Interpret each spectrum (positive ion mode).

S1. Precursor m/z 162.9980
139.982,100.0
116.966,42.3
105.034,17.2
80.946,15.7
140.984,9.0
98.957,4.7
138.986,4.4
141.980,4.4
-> Likely inorganic or metal-containing ion. RT = 2.0 min

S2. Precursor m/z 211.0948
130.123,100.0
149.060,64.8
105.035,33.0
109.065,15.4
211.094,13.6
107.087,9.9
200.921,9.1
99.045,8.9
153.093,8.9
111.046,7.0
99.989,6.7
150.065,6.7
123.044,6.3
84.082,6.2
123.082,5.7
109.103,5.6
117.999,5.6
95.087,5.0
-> Best ion formula, uncertain: C9H16NaO4+. This spectrum alone may not be enough to confirm it. Some main peaks are unassigned, so the spectrum may be mixed. RT = 2.0 min

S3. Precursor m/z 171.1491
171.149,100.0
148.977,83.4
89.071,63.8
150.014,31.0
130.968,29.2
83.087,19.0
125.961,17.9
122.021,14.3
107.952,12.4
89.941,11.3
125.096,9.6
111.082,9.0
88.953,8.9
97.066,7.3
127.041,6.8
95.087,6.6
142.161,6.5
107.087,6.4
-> Best ion formula, uncertain: C9H19N2O+. Some main peaks are unassigned, so the spectrum may be mixed. RT = 2.0 min

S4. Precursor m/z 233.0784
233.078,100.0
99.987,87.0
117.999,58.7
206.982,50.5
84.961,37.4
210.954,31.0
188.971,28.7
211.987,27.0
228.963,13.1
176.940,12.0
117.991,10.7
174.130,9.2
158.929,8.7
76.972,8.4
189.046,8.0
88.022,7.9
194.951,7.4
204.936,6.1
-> Composition C11H14NaO4+; not identified further. This ion alone may not settle the call. Some main peaks are unassigned, so the spectrum may be mixed. RT = 2.0 min

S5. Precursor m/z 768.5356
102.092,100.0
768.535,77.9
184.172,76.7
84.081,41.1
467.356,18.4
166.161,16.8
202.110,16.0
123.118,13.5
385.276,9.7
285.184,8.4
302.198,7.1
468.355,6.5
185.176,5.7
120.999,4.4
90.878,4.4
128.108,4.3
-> Fragments with one fitting formula: 123.118 C9H15+, 102.092 C5H12NO+, 84.081 C5H10N+. Formula: undetermined. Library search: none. RT = 2.1 min

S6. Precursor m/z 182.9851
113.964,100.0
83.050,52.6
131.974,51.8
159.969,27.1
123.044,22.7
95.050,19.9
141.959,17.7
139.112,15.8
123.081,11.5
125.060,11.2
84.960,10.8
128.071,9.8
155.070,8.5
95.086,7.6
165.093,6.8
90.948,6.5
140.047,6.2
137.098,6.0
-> Probably not a sample metabolite as such: iron adduct ion, FeC5H7N2O2+. A better scan would help confirm this. RT = 2.1 min

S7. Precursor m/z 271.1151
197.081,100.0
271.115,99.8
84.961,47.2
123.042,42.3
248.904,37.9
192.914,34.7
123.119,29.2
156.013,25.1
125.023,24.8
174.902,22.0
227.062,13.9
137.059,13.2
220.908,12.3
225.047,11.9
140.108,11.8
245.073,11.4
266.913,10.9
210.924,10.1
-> Best ion formula, uncertain: C11H20NaO6+. RT = 2.1 min

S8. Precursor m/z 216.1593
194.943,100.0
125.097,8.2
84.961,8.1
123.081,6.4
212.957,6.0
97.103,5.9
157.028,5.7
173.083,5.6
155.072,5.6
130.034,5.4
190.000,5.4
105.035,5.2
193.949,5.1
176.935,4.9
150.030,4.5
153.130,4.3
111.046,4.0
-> Best ion formula, uncertain: C11H22NO3+. A better scan would help confirm this. Some main peaks are unassigned, so the spectrum may be mixed. RT = 2.1 min

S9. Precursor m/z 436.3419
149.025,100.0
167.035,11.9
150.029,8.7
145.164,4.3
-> Best ion formula, uncertain: C26H46NO4+. A better scan would help confirm this. RT = 2.2 min

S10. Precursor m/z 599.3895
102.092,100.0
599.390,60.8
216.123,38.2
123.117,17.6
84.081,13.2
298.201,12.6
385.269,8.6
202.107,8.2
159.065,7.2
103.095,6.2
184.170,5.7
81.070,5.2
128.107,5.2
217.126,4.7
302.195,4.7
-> Fragments with one fitting formula: 123.117 C9H15+, 102.092 C5H12NO+, 84.081 C5H10N+, 81.070 C6H9+. Formula: undetermined. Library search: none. RT = 2.2 min

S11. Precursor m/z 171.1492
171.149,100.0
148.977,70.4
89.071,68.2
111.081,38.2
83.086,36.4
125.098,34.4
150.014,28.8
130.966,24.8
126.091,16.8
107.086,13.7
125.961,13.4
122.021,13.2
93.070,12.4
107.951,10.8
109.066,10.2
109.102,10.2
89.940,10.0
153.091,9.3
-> Best ion formula, uncertain: C9H19N2O+. RT = 2.3 min

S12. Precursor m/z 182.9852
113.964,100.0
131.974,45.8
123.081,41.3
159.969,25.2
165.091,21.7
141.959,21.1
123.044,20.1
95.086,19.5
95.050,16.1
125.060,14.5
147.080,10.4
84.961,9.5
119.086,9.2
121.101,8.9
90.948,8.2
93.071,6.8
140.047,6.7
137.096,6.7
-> Probably not a sample metabolite as such: iron adduct ion, FeC5H7N2O2+. A better scan would help confirm this. RT = 2.3 min

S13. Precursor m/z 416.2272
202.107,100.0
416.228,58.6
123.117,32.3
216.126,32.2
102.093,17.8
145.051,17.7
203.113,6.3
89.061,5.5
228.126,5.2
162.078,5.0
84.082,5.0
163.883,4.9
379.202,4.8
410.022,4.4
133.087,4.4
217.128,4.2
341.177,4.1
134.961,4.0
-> C20H34NO8+; most likely C20H33NO8 as [M+H]+. No structure assigned. A better scan would help confirm this. RT = 2.3 min.
Peaks: m/z 84.082 C5H10N+; m/z 123.117 C9H15+; m/z 133.087 C6H13O3+; m/z 202.107 C9H16NO4+; m/z 416.228 C20H34NO8+ precursor

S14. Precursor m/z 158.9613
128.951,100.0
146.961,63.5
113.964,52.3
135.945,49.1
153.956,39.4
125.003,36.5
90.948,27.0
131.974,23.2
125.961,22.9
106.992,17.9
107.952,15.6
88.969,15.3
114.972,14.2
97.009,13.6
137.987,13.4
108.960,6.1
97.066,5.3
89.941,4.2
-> Likely inorganic or metal-containing ion. RT = 2.3 min

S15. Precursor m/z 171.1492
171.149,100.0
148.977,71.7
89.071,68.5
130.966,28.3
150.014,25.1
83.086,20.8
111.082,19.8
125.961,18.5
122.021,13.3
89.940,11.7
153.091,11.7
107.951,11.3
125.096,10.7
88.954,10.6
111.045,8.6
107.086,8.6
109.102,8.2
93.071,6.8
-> Best ion formula, uncertain: C9H19N2O+. Some main peaks are unassigned, so the spectrum may be mixed. RT = 2.4 min

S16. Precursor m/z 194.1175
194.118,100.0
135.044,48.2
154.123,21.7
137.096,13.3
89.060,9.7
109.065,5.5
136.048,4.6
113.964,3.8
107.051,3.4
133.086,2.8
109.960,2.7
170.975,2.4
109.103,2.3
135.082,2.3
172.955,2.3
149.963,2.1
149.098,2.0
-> C11H16NO2+; most likely C11H15NO2 as [M+H]+. No structure assigned. RT = 2.5 min.
Peaks: m/z 109.065 C7H9O+ loss of C4H7NO; m/z 135.044 C8H7O2+ loss of C3H9N; m/z 137.096 C9H13O+ loss of C2H3NO; m/z 194.118 C11H16NO2+ precursor

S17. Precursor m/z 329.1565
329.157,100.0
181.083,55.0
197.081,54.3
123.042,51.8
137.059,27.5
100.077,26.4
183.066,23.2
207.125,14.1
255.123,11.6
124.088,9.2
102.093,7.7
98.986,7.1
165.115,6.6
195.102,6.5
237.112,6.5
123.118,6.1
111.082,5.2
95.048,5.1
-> Best ion formula, uncertain: C14H26NaO7+. A better scan would help confirm this. RT = 2.5 min

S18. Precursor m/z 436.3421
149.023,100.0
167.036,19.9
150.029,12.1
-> Best ion formula, uncertain: C26H46NO4+. A better scan would help confirm this. RT = 2.5 min.
Candidates for C26H42O4 [M+NH4]+, with the chance of each: Dinonyl phthalate, CCCCCCCCCOC(=O)c1ccccc1C(=O)OCCCCCCCCC, p=0.13; 2-octadecoxycarbonylbenzoic acid, CCCCCCCCCCCCCCCCCCOC(=O)c1ccccc1C(=O)O, p=0.04; something else, p=0.83
Peaks: m/z 149.023 C8H5O3+

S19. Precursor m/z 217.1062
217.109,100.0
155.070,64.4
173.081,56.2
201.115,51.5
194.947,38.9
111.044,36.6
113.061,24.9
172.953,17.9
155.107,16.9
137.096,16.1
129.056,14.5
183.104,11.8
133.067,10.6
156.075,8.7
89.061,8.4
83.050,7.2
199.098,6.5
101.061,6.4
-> Tentatively Lactone G (AA-DEG), O=C1CCCCC(=O)OCCOCCO1 (C10H16O5, [M+H]+). A better scan would help confirm this. RT = 2.6 min.
Candidates for C10H16O5 [M+H]+, with the chance of each: Lactone G (AA-DEG), O=C1CCCCC(=O)OCCOCCO1, p=0.56; something else, p=0.44
Peaks: m/z 83.050 C5H7O+ loss of C5H10O4; m/z 89.061 C4H9O2+ loss of C6H8O3; m/z 101.061 C5H9O2+ loss of C5H8O3; m/z 111.044 C6H7O2+ loss of C4H10O3; m/z 137.096 C9H13O+ loss of CH4O4; m/z 155.070 C8H11O3+ loss of C2H6O2; m/z 155.107 C9H15O2+ loss of CH2O3; m/z 173.081 C8H13O4+ loss of C2H4O; m/z 199.098 C10H15O4+ loss of H2O; m/z 217.109 C10H17O5+ precursor

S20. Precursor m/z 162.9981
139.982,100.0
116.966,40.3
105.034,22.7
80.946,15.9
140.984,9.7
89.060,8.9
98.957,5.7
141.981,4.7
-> Likely inorganic or metal-containing ion. RT = 2.6 min

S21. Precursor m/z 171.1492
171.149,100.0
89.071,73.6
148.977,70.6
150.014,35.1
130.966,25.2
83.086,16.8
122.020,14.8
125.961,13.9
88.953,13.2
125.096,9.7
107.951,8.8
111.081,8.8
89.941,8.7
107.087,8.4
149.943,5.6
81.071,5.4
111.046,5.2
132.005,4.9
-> Best ion formula, uncertain: C9H19N2O+. RT = 2.6 min

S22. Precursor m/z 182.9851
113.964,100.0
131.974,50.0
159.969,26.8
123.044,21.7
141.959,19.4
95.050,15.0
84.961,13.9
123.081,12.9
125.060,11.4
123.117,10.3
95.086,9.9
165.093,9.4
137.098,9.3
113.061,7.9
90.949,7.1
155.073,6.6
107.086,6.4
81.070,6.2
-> Probably not a sample metabolite as such: iron adduct ion, FeC5H7N2O2+. RT = 2.6 min

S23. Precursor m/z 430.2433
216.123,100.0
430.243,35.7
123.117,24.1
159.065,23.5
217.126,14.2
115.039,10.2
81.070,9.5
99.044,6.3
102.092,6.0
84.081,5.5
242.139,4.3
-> Likely COC(=O)CCC(=O)OCCN1C(C)(C)CC(OC(=O)CCC(=O)OC)CC1(C)C (C21H35NO8, [M+H]+). Likely class: Carboxylic acids and derivatives. RT = 2.6 min.
Candidates for C21H35NO8 [M+H]+, with the chance of each: COC(=O)CCC(=O)OCCN1C(C)(C)CC(OC(=O)CCC(=O)OC)CC1(C)C, p=0.78; something else, p=0.22
Peaks: m/z 81.070 C6H9+; m/z 84.081 C5H10N+ tetrahydropyridinium (piperidine type); m/z 99.044 C5H7O2+; m/z 102.092 C5H12NO+; m/z 115.039 C5H7O3+ from *C(=O)CCC(=O)OC; m/z 123.117 C9H15+; m/z 159.065 C7H11O4+ from *CCOC(=O)CCC(=O)OC; m/z 216.123 C10H18NO4+; m/z 242.139 C12H20NO4+ loss of C9H16O4; m/z 430.243 C21H36NO8+ precursor

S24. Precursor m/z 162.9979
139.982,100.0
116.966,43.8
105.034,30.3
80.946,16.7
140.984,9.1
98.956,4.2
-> Likely inorganic or metal-containing ion. RT = 2.7 min

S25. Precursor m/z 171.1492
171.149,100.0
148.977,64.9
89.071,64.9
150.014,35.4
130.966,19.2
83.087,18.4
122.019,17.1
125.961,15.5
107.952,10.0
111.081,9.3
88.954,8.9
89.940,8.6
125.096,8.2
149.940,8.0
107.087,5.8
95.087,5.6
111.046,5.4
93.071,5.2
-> Best ion formula, uncertain: C9H19N2O+. RT = 2.7 min

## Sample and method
Organism: Homo sapiens
Mass spectrometer: Q Exactive
Preparation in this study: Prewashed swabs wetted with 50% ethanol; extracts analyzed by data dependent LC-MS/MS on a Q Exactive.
Study design: Skin and clothing surfaces of volunteers were swabbed to map the chemicals found on the body and belongings. Samples from head, hands, face, pants and shoes were collected from several volunteers and analyzed by untargeted MS/MS.
Material: skin and surface swab
Extract: 50% ethanol swab
Study: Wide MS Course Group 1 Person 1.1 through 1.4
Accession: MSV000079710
